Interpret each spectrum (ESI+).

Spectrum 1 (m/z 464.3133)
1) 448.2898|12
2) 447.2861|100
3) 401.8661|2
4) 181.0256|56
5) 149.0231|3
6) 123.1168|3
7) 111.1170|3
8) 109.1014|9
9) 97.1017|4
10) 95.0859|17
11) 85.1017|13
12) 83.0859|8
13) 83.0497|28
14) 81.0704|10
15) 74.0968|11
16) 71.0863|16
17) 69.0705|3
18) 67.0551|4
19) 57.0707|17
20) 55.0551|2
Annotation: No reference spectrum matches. Formula: undetermined. Fragments with one fitting formula: 109.1014 C8H13+, 95.0859 C7H11+, 85.1017 C6H13+, 83.0859 C6H11+, 83.0497 C5H7O+, 81.0704 C6H9+, 74.0968 C4H12N+. Eluted at 6.7 min.

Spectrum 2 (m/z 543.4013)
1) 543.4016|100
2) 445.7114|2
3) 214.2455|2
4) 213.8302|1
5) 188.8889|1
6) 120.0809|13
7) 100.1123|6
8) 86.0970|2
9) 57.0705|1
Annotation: [M+H]+ of C30H50N6O3; best candidate, uncertain: C=C(CC)N(N=CCC(=O)NC1=CC=C(C(=O)NCCN(C)CCCN(C)CC)C(C)=CC1)C1CCOCC1. Estimated probability 0.58. Eluted at 6.7 min.
Candidates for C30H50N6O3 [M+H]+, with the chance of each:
  0.58 C=C(CC)N(N=CCC(=O)NC1=CC=C(C(=O)NCCN(C)CCCN(C)CC)C(C)=CC1)C1CCOCC1
  0.42 none of these
Fragment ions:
  543.4016 C30H51N6O3+ precursor
  120.0809 C8H10N+
  100.1123 C6H14N+
  86.0970 C5H12N+
  57.0705 C4H9+

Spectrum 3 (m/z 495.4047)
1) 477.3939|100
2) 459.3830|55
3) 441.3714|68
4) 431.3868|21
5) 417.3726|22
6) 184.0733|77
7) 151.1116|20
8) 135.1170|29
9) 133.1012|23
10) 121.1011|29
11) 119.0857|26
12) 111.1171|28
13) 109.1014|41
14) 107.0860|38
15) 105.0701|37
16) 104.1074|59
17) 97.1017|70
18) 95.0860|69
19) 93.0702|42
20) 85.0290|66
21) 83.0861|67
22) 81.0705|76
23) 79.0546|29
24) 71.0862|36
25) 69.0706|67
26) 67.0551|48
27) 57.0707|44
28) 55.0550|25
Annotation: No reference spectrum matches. Formula: undetermined. Fragments with one fitting formula: 151.1116 C10H15O+, 135.1170 C10H15+, 133.1012 C10H13+, 121.1011 C9H13+, 119.0857 C9H11+, 111.1171 C8H15+, 109.1014 C8H13+, 107.0860 C8H11+, 105.0701 C8H9+, 104.1074 C5H14NO+, 97.1017 C7H13+, 95.0860 C7H11+, 93.0702 C7H9+, 85.0290 C4H5O2+, 83.0861 C6H11+, 81.0705 C6H9+, 79.0546 C6H7+, 71.0862 C5H11+. Eluted at 6.7 min.

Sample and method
Sample origin: Homo sapiens
Acquired on: Q-Exactive MS
Study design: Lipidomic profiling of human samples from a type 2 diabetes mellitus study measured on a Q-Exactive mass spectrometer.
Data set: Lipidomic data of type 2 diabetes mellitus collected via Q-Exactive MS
Keywords: metabolomics
MassIVE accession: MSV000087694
